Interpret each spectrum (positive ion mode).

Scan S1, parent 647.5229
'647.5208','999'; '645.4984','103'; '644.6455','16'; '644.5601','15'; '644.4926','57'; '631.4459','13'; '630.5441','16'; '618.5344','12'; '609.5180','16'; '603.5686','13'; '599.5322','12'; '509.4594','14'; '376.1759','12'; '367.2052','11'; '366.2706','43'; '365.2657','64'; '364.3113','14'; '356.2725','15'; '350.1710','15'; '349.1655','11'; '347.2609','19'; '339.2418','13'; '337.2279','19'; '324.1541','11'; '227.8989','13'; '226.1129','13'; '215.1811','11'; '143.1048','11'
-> Tentative composition C40H71O6+. This scan alone may not settle the call. Retention time: 12.8 min.

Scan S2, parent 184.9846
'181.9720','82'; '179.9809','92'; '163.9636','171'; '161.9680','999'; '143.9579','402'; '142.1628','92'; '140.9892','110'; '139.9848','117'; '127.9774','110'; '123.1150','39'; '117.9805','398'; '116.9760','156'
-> Reads as inorganic or metal-containing ion. Confidence 0.80. Retention time: 12.6 min.

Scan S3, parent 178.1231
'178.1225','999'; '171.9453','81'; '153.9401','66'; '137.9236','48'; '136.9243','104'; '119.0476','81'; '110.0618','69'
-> Tentative composition C11H16NO+. This scan alone may not settle the call. Retention time: 12.7 min.

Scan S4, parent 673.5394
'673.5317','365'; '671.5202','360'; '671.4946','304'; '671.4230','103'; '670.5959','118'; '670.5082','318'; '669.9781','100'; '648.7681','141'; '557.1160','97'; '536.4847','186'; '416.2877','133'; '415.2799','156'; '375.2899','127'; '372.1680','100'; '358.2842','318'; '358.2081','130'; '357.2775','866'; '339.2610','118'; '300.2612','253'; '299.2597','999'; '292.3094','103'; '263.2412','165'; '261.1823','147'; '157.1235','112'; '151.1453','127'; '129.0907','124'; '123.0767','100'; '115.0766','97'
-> Tentative composition C42H73O6+. This spectrum alone may not be enough to confirm it. Retention time: 12.6 min.

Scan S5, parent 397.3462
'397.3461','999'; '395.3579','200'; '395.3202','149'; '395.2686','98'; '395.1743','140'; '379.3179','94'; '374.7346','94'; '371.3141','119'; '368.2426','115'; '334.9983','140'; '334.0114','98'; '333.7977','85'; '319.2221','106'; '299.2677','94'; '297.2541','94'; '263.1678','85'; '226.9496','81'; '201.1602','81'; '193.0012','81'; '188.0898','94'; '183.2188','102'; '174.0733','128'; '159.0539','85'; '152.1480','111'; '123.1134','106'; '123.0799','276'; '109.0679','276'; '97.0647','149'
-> Tentative composition C28H45O+. Some main peaks are unassigned, so the spectrum may be mixed. Retention time: 12.7 min.

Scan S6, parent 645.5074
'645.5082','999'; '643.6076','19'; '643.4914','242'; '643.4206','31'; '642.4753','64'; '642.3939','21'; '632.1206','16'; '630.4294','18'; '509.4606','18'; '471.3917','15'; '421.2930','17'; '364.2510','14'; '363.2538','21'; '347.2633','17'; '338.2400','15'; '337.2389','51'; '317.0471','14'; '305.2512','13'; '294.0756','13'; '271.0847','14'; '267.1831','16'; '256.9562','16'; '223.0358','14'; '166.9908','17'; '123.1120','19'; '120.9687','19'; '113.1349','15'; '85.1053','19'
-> Tentative composition C40H69O6+. Retention time: 12.6 min.

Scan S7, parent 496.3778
'496.3743','101' C32H50NO3+ precursor; '494.3628','87'; '494.3217','19'; '483.4205','13'; '480.3454','22'; '453.3253','16'; '450.8407','15'; '420.7550','14'; '419.9156','16'; '268.1666','13'; '251.2155','14'; '234.1480','24'; '217.1414','138'; '216.1376','999' C14H18NO+; '202.1155','43'; '201.1150','436' C13H15NO+•; '200.1076','24'; '189.1112','27'; '188.1049','27'; '187.0402','24'; '186.0924','60'; '176.1109','39'; '173.0829','59'; '172.0762','53' C11H10NO+; '147.0729','13'; '145.0864','18'; '144.0853','13'; '81.0708','25'
-> Ion C32H50NO3+, likely [M+H]+ of C32H49NO3; structure open. Confidence 0.79. Retention time: 12.3 min.

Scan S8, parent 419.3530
'419.3504','999' C27H47O3+ precursor; '414.2154','21'; '399.2873','28'; '396.7720','26'; '392.7800','25'; '370.7890','32'; '363.1640','24'; '339.2645','23'; '333.1349','40'; '281.2770','25'; '255.2345','38'; '239.1466','24'; '237.1835','26'; '229.9911','32'; '227.0884','48'; '203.0216','27'; '192.0155','34'; '191.0015','23'; '181.0949','41'; '171.0230','27'; '167.0764','40'; '163.0126','23'; '154.0573','91'; '153.0544','838' C8H9O3+; '145.0481','27'; '141.0550','118' C7H9O3+; '130.0759','28'; '125.0560','58'
-> Tentative composition C27H47O3+. This scan alone may not settle the call. Confidence 0.70. Retention time: 12.5 min.

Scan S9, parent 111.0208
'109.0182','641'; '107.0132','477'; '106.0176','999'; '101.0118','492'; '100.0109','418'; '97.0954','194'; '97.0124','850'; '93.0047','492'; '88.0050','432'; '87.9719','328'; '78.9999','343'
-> Tentative composition C2H8O3P+. This scan alone may not settle the call. Some main peaks are unassigned, so the spectrum may be mixed. Retention time: 12.8 min.

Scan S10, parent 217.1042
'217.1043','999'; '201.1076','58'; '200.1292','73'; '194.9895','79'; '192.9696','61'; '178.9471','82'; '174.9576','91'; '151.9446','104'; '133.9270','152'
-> Reads as inorganic or metal-containing ion. This scan alone may not settle the call. Confidence 0.78. Retention time: 12.8 min.

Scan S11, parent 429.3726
'429.3733','999' C29H49O2+ precursor; '427.3589','24'; '427.3043','18'; '411.3670','18'; '401.3368','10'; '247.1680','25' C16H23O2+; '233.1521','15' C15H21O2+; '219.1373','45' C14H19O2+; '205.1209','49'; '203.1046','14'; '191.1431','11' C13H19O+; '191.1054','55' C12H15O2+; '190.0981','11'; '189.1268','11' C13H17O+; '186.1041','10'; '179.1043','34'; '177.1272','13' C12H17O+; '177.0897','101' C11H13O2+; '175.1151','17'; '167.0725','11'; '166.0967','26'; '165.0910','193' C10H13O2+; '163.1131','47'; '159.1134','11'; '150.1002','14'; '149.0938','30'; '139.0757','13' C8H11O2+; '95.0859','14' C7H11+
-> The ion is C29H49O2+. This scan alone may not settle the call. Confidence 0.96. Retention time: 12.7 min.

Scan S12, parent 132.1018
'132.1007','999' C6H14NO2+ precursor; '123.9608','39'; '115.9585','47'; '111.0244','76'; '106.0149','43'; '86.0956','475' C5H12N+; '86.0450','74'
-> Ion C6H14NO2+, likely [M+H]+ of C6H13NO2; structure open. Likely class: Carboxylic acids and derivatives. This scan alone may not settle the call. Confidence 0.90. Retention time: 12.4 min.
Chance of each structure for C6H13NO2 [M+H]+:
  Isoleucine, CCC(C)C(N)C(=O)O: 27%
  Leucine, CC(C)CC(N)C(=O)O: 4%
  not listed: 69%

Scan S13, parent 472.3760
'472.3826','99' C30H50NO3+ precursor; '470.4192','15'; '470.3691','36'; '469.3909','24'; '469.3591','35'; '458.3379','17'; '432.1918','18'; '431.3621','39'; '429.3634','16'; '425.3215','16'; '247.1354','20'; '246.1567','18'; '233.1451','15'; '217.1409','168'; '216.1371','999' C14H18NO+; '216.1026','16'; '202.1169','34'; '201.1135','346' C13H15NO+•; '190.0853','29'; '188.1053','72'; '186.0928','20'; '174.0898','14'; '173.0831','44'; '172.0746','30'; '157.0879','23'; '147.0710','18'; '146.0898','17'; '144.0822','28'
-> Tentative composition C30H50NO3+. Confidence 0.71. Retention time: 12.8 min.

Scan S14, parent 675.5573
'640.5358','25'; '639.5333','33'; '376.2939','19'; '375.2903','83' C24H39O3+; '359.2834','31'; '358.2823','254'; '357.2788','999' C24H37O2+; '340.2731','15'; '339.2676','55' C24H35O+; '321.2570','16'; '284.2671','28'; '283.2626','137' C18H35O2+; '275.1995','29'; '265.2520','13'; '263.1992','14'; '261.1846','20'; '247.1688','35'; '229.1938','14'; '221.1524','15'; '215.1793','31'; '209.1550','13'; '195.1366','14'; '175.1484','12'; '163.1480','21'; '161.1314','12'; '147.1176','14'; '135.1179','24'; '133.1010','13'
-> Ion C42H75O6+, likely [M+H]+ of C42H74O6; structure open. Likely class: Steroids and steroid derivatives. Confidence 0.88. Retention time: 12.5 min.
Chance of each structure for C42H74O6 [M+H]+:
  CCCCCCC(O)CCCCCCCCCCC(=O)OC1CCC2(C)C(CCC3C2CC(O)C2(C)C(C(C)CCC(=O)O)CCC32)C1 (in silico): 8%
  CCCCCCC(O)CCCCCCCCCCC(=O)OC1CCC2(C)C(C1)CC(O)C1C2CCC2(C)C(C(C)CCC(=O)O)CCC12 (in silico): 6%
  not listed: 86%

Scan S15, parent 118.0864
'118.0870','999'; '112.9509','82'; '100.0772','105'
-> Tentative composition C5H12NO2+. This scan alone may not settle the call. Retention time: 12.4 min.

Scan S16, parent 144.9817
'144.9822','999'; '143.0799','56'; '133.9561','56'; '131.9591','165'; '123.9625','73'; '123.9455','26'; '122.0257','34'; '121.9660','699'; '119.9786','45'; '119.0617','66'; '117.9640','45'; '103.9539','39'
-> Reads as inorganic or metal-containing ion. Confidence 0.80. Retention time: 12.4 min.

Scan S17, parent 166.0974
'166.0961','999' C8H12N3O+ precursor; '149.0838','162'; '149.0350','90'; '148.0849','162'; '137.1062','90'; '126.1023','69'; '125.0823','119'; '125.0748','72'; '124.0860','649' C6H10N3+; '107.0591','83'; '84.0484','123'
-> Ion C8H12N3O+, likely [M+H]+ of C8H11N3O; structure open. This scan alone may not settle the call. Confidence 0.84. Retention time: 12.8 min.
Chance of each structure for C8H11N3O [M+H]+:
  N-(2,5-dimethylpyrimidin-4-yl)acetamide, CC(=O)Nc1nc(C)ncc1C (in silico): 8%
  CC(=O)Nc1cnc(C)nc1C (in silico): 4%
  CC(=O)Nc1nc(C)cnc1C (in silico): 3%
  not listed: 85%

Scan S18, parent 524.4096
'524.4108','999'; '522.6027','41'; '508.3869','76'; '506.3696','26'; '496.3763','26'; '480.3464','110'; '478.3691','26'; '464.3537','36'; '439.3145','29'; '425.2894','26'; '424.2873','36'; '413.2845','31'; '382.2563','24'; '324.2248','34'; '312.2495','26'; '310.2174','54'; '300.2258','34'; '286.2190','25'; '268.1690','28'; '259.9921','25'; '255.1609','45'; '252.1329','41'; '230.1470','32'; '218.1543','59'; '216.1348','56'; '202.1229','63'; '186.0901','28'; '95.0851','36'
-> Precursor loses C2H6O to 478.3691. Small ions: 95.0851 C7H11+. Retention time: 12.8 min.

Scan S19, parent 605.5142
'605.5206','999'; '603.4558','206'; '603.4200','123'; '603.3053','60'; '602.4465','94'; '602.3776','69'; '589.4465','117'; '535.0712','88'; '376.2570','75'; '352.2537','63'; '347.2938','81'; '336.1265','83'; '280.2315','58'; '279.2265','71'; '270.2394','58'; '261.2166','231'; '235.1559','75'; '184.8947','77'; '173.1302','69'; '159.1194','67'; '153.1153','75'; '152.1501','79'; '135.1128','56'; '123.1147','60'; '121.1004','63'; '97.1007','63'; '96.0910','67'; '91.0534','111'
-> Small ions: 135.1128 C5H15N2O2+, 121.1004 C9H13+, 97.1007 C7H13+, 91.0534 C7H7+. Retention time: 12.3 min.

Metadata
Organism or sample type: Mus musculus
Acquired on: maXis
Preparation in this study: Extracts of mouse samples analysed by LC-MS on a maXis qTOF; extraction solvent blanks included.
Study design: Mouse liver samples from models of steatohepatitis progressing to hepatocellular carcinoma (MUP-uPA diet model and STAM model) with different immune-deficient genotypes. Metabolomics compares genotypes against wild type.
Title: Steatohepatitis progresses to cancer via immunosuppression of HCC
Tags: HCC, NAFLD, NASH
